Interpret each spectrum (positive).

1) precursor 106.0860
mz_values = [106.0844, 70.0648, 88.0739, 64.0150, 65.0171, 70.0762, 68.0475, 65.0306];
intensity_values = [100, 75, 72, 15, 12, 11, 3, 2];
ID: Precursor loses 2 H2O to 70.0648. No formula scored well. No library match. tR 0.4 min.

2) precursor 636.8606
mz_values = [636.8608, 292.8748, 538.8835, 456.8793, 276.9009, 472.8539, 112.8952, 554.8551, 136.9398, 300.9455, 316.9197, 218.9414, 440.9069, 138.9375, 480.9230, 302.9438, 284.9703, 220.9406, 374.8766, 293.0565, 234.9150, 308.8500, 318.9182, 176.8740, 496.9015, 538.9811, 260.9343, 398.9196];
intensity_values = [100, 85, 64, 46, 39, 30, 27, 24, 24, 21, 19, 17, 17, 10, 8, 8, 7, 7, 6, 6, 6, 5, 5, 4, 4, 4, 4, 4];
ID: Reads as inorganic or metal-containing ion. Confidence 0.80. tR 0.4 min.

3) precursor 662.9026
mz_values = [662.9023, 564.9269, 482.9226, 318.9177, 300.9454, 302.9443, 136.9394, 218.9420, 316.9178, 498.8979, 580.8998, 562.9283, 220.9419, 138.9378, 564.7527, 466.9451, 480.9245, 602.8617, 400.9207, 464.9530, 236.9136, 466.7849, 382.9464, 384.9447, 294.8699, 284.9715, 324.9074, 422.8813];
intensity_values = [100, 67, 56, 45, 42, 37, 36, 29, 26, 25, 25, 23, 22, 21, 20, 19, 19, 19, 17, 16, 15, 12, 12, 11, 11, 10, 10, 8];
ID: Reads as inorganic or metal-containing ion. Confidence 0.80. tR 0.4 min.

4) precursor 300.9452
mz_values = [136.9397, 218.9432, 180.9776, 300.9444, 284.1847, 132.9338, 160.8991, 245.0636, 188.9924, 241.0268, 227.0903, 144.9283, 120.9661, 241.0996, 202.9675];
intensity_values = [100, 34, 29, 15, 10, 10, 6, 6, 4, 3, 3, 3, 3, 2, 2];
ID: Reads as inorganic or metal-containing ion. Confidence 0.80. tR 0.5 min.

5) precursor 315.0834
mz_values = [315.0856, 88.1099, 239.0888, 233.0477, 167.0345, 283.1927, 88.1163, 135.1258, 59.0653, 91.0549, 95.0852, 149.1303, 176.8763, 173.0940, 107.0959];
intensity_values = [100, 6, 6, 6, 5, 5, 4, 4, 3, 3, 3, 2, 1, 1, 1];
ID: By mass alone: 95.0852 C7H11+, 91.0549 C7H7+. Possible markers: 91.0549 (benzyl or tropylium). No formula scored well. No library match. tR 0.5 min.

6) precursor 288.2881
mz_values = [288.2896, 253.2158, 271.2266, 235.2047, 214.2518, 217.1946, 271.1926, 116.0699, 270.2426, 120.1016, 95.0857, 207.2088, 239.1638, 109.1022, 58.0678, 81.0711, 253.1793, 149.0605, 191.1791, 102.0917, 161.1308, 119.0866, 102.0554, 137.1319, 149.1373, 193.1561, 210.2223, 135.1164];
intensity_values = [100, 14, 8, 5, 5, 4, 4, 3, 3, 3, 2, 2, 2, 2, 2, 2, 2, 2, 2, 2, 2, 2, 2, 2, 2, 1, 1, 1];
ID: Ion formula probably C17H38NO2+. tR 0.8 min.

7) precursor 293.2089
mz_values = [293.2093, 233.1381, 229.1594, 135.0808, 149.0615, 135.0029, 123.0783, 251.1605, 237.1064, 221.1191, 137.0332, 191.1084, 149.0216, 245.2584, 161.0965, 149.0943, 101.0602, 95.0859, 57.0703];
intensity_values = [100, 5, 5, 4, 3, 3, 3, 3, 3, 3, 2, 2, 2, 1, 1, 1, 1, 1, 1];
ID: Precursor loses C3H6 to 251.1605. Ion formula probably C16H30NaO3+. This ion alone may not settle the call. tR 0.8 min.

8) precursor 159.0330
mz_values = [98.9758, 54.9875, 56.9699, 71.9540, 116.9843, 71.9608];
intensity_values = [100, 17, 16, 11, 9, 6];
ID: Reads as inorganic or metal-containing ion. Confidence 0.80. tR 1.0 min.

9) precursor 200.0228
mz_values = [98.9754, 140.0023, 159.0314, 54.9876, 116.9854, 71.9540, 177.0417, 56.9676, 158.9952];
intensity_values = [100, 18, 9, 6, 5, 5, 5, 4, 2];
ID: Reads as calcium adduct ion (CaC6H10NO4+). Confidence 0.80. tR 1.0 min.

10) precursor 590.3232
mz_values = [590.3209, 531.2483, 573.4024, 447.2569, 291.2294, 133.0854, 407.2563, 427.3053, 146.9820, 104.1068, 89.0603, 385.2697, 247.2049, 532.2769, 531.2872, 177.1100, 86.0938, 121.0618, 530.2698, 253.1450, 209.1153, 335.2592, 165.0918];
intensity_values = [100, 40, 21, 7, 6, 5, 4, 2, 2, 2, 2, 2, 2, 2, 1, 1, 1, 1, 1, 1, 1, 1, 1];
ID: Precursor loses C3H9N to 531.2483. Probably LPC 22:6, C30H50NO7P, as [M+Na]+. Confidence 0.72. tR 1.3 min.

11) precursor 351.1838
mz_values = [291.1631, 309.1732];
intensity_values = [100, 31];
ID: Precursor loses C2H2O to 309.1732, C2H4O2 to 291.1631. Candidate ion formulas, none certain: C19H28ClN2O2+ (78% of fragment height); C16H31O6S+ (73% of fragment height). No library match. tR 1.3 min.

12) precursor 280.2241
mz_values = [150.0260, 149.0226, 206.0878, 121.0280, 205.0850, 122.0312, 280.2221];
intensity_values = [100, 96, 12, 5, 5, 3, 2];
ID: Ion formula probably C15H31NNaO2+. This ion alone may not settle the call. Much of the strong signal is not assigned to this ion. tR 1.4 min.

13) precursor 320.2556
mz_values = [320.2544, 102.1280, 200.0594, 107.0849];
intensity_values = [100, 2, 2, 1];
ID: A weak lead: SPB 18:2;O2, C18H35NO2, [M+Na]+. This ion alone may not settle the call. Confidence 0.60. tR 1.4 min.

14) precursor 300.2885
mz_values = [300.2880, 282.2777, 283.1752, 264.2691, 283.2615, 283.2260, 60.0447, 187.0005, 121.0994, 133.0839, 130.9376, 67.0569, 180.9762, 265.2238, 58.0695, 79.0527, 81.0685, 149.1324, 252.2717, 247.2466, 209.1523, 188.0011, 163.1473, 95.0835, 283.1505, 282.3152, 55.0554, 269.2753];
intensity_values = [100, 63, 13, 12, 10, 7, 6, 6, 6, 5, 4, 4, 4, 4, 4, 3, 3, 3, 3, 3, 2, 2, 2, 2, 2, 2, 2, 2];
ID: Precursor loses NH3 to 283.2615, H2O to 282.2777. Likely formula C18H37NO2 ([M+H]+, ion C18H38NO2+). Confidence 0.84. tR 1.5 min.

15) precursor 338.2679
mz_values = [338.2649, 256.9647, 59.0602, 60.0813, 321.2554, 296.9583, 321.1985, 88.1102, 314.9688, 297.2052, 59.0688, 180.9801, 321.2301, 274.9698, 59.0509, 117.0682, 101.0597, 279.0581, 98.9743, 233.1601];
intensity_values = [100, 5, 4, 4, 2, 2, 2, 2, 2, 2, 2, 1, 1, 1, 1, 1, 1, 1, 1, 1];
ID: By mass alone: 60.0813 C3H10N+, 59.0602 C2H7N2+. No formula scored well. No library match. tR 1.5 min.

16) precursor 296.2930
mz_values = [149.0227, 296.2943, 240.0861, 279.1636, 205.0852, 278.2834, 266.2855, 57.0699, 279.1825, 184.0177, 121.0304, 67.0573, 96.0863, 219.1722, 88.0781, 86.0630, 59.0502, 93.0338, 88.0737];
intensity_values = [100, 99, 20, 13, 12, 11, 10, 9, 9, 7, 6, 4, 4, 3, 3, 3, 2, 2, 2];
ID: Precursor loses H2O to 278.2834. By mass alone: 57.0699 C4H9+. No formula scored well. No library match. tR 2.2 min.

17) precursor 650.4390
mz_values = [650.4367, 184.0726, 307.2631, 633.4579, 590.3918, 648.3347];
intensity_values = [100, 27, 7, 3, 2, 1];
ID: Probably PC 25:1;O, C33H64NO9P, as [M+H]+. Confidence 0.82. tR 2.2 min.

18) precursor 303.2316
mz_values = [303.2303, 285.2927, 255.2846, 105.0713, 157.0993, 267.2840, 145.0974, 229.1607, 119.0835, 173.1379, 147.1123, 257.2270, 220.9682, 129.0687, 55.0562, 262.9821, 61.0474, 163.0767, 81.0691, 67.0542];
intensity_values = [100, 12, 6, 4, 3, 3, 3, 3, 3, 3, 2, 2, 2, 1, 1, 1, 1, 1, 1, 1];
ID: Precursor loses CH2O2 to 257.2270. Likely formula C20H30O2 ([M+H]+, ion C20H31O2+). tR 2.3 min.

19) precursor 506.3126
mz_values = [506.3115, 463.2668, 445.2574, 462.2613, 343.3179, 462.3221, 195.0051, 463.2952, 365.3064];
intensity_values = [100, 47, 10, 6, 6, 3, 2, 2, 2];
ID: A weak lead: LPE 18:0, C23H48NO7P, [M+Na]+. The selected precursor is its M+2 isotope peak. Confidence 0.52. tR 2.5 min.

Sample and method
Source: Homo sapiens
Sample: medium: delipidated serum DMEM; strain: Huh7 Lok cell line; treatment: oleic acid; method: QTOF positive mode; material: cells; time: 24 h; dose: 200 uM; genotype: GCKR P446L variant overexpression
Project: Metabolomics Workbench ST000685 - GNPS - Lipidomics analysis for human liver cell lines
Keywords: Metabolomics Workbench, ST000685, MS analysis
